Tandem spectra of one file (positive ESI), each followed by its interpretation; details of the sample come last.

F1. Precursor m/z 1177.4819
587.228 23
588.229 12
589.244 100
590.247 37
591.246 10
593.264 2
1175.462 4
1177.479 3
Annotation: Best ion formula, uncertain: C70H65N8O10+. Another ion of the same compound would help confirm this. Much of the strong signal is not assigned to this ion. Elutes at 614 s.

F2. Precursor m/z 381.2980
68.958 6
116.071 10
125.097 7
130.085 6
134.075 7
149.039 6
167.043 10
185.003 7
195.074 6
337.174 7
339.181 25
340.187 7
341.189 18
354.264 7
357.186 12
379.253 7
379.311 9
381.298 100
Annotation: Best ion formula, uncertain: C21H42NaO4+. Another ion of the same compound would help confirm this. Elutes at 617 s.

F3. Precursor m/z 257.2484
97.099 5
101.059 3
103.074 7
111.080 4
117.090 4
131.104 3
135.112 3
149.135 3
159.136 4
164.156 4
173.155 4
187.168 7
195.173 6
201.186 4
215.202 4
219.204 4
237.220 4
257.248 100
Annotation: Best ion formula, uncertain: C16H33O2+. Elutes at 605 s.

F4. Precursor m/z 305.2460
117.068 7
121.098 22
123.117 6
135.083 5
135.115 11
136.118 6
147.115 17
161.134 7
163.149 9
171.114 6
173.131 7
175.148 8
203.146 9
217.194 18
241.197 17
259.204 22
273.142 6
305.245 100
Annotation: Best ion formula, uncertain: C20H33O2+. Elutes at 621 s.
Peaks: m/z 123.117 C9H15+; m/z 161.134 C12H17+; m/z 163.149 C12H19+; m/z 173.131 C13H17+; m/z 175.148 C13H19+; m/z 217.194 C16H25+ loss of C4H8O2; m/z 241.197 C18H25+ loss of C2H8O2; m/z 259.204 C18H27O+ loss of C2H6O; m/z 305.245 C20H33O2+ precursor

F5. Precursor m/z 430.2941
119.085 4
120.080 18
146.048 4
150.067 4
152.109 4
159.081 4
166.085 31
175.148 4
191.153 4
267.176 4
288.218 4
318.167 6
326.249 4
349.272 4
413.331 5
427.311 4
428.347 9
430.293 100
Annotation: Best ion formula, uncertain: C26H40NO4+. Elutes at 613 s.
Peaks: m/z 119.085 C9H11+; m/z 120.080 C8H10N+; m/z 159.081 C11H11O+; m/z 166.085 C9H12NO2+; m/z 175.148 C13H19+; m/z 267.176 C19H23O+; m/z 288.218 C15H30NO4+; m/z 318.167 C18H24NO4+; m/z 326.249 C22H32NO+; m/z 349.272 C22H37O3+ loss of C4H3NO; m/z 430.293 C26H40NO4+ precursor

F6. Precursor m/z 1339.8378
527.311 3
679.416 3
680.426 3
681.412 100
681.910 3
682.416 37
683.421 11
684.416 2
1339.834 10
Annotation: Ion formula C84H116NaO12+; adduct and structure open. Much of the strong signal is not assigned to this ion. Elutes at 571 s.

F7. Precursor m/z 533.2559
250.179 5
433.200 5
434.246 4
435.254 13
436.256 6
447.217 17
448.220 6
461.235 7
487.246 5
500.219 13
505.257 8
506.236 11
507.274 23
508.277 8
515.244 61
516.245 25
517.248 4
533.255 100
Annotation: Likely formula C33H32N4O3 ([M+H]+, ion C33H33N4O3+). Likely class: Tetrapyrroles and derivatives. This scan alone may not settle the call. Elutes at 615 s.
Peaks: m/z 250.179 C15H24NO2+; m/z 433.200 C28H25N4O+; m/z 434.246 C31H32NO+ loss of C2HN3O2; m/z 435.254 C29H31N4+ loss of C4H2O3; m/z 447.217 C29H27N4O+ loss of C4H6O2; m/z 461.235 C30H29N4O+ loss of C3H4O2; m/z 487.246 C32H31N4O+ loss of CH2O2; m/z 505.257 C32H33N4O2+ loss of CO; m/z 515.244 C33H31N4O2+ loss of H2O; m/z 533.255 C33H33N4O3+ precursor

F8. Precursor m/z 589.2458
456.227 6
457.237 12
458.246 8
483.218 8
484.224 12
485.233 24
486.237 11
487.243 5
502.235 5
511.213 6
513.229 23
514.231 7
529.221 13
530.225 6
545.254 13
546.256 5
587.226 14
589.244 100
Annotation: Best ion formula, uncertain: C35H33N4O5+. Elutes at 609 s.
Possible structures for C35H32N4O5 [M+H]+ (probability): C=Cc1c(C)c2cc3nc(c4c5[nH]c(cc6nc(cc1[nH]2)C(C)=C6CC)c(C)c5C(=O)C4C(=O)OC)C(C=CC(=O)O)=C3C (0.47); none of these (0.53)
Peaks: m/z 458.246 C33H32NO+; m/z 487.243 C33H31N2O2+; m/z 511.213 C33H27N4O2+ loss of C2H6O3; m/z 513.229 C33H29N4O2+ loss of C2H4O3; m/z 529.221 C33H29N4O3+ loss of C2H4O2; m/z 545.254 C34H33N4O3+ loss of CO2; m/z 589.244 C35H33N4O5+ precursor

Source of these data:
Organism: Cyanobacteria
Instrument: maXis
Preparation in this study: Crude extracts of field-collected cyanobacteria analysed by LC-MS/MS on a Bruker maXis instrument.
Material: field-collected marine cyanobacteria crude extract
Method: maXis LC-MS/MS
Project: Marine Cyanobacteria of Panamanian and Red Sea Origin
